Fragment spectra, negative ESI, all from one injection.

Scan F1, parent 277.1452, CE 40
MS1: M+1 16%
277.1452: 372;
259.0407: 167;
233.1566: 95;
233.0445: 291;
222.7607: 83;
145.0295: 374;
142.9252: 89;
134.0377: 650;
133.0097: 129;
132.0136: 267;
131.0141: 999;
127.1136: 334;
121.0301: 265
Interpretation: Ion C16H21O4-, likely [M-H]- of C16H22O4; structure open. It comes off at 12.6 min.
Structure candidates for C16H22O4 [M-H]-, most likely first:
  Octyl hydrogen phthalate, CCCCCCCCOC(=O)c1ccccc1C(=O)O: 0.25
  MEHP, CCCCC(CC)COC(=O)c1ccccc1C(=O)O: 0.13
  something else: 0.62
Fragment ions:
  121.0301: C7H5O2-
  127.1136: C8H15O-
  134.0377: C8H6O2-•
  145.0295: C9H5O2-
  277.1452: C16H21O4- precursor

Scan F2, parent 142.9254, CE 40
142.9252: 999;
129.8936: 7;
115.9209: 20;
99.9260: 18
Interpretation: Best ion formula, uncertain: C3BrN2-. This scan alone may not settle the call. It comes off at 12.6 min.

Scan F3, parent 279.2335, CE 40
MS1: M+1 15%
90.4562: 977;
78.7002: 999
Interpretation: Best ion formula, uncertain: C18H31O2-. This scan alone may not settle the call. Much of the strong signal is not assigned to this ion. It comes off at 12.6 min.

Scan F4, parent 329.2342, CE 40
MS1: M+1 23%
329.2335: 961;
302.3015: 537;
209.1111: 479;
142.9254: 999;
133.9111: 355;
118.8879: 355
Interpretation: Best ion formula, uncertain: C18H33O5-. Much of the strong signal is not assigned to this ion. It comes off at 12.6 min.

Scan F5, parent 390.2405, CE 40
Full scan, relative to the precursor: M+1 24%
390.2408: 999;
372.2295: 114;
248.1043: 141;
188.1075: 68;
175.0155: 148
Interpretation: Ion C21H32N3O4-, likely [M-H]- of C21H33N3O4; structure open. This scan alone may not settle the call. It comes off at 12.6 min.
Structure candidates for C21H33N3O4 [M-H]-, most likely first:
  CC(C)(C)C(=O)Nc1cc(NC(=O)C(C)(C)C)c(O)c(NC(=O)C(C)(C)C)c1 (in silico): 0.11
  CC(C)(C)NC(=O)c1cc(NC(=O)C(C)(C)C)c(O)c(NC(=O)C(C)(C)C)c1: 0.05
  something else: 0.84
Fragment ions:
  248.1043: C12H14N3O3-
  372.2295: C21H30N3O3- (H2O lost)
  390.2408: C21H32N3O4- precursor

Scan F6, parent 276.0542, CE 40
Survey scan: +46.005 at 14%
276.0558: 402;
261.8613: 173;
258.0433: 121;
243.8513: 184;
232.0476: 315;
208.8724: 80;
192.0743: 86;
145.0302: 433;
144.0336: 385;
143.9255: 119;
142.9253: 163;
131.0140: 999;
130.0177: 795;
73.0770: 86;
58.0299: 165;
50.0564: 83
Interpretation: Mass differences fit H2O to 258.0433. No confident formula. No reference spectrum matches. It comes off at 12.6 min.

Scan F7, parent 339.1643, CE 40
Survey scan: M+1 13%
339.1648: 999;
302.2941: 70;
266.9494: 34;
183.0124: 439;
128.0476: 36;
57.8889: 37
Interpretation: Candidate ion formulas, none certain: C18H27O4S- (score 0.15, explains 44%). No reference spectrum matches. It comes off at 12.7 min.

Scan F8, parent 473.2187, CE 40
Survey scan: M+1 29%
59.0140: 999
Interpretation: Best ion formula, uncertain: C26H33O8-. This scan alone may not settle the call. It comes off at 12.7 min.
Fragment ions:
  59.0140: C2H3O2-

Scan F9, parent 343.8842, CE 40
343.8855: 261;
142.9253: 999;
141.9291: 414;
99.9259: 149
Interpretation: Likely inorganic or metal-containing ion. The spectrum may be mixed. It comes off at 12.7 min.

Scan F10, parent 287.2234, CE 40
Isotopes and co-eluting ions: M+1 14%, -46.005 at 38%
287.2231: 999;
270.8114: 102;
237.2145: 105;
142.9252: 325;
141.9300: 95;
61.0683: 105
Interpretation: Best ion formula, uncertain: C16H31O4-. It comes off at 12.7 min.

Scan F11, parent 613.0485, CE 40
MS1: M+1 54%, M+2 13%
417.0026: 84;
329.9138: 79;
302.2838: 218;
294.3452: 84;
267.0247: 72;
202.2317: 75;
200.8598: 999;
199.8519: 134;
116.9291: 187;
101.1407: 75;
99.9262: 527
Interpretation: Likely inorganic or metal-containing ion. It comes off at 12.7 min.

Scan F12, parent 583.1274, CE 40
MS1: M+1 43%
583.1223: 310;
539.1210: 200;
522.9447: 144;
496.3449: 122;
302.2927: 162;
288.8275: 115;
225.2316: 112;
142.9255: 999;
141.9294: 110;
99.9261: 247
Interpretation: Likely inorganic or metal-containing ion. It comes off at 12.7 min.

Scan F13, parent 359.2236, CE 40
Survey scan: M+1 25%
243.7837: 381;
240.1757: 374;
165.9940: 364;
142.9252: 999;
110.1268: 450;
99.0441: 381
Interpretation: Best ion formula, uncertain: C22H31O4-. This scan alone may not settle the call. Much of the strong signal is not assigned to this ion. It comes off at 12.7 min.

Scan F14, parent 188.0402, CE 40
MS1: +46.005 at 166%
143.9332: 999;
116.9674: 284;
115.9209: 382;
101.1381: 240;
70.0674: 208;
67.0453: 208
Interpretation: Likely inorganic or metal-containing ion. It comes off at 12.7 min.

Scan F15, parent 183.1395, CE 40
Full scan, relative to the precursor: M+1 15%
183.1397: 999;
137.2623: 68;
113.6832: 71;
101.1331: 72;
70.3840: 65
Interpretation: Best ion formula, uncertain: C11H19O2-. This scan alone may not settle the call. It comes off at 12.7 min.

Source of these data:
Sample origin: Mus musculus
Mass spectrometer: Thermo Q Exactive HF hybrid Orbitrap
Study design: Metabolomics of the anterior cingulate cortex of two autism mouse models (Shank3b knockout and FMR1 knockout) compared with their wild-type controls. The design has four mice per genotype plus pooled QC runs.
Material: anterior cingulate cortex
Genotype: wild type
Strain: FVB129 (wild-type control for FMR1)
Sample: treatment: WT; chromatography: Reversed phase; Thermo Hypersil GOLD aQ (100 x 2.1mm,1.9um)
Data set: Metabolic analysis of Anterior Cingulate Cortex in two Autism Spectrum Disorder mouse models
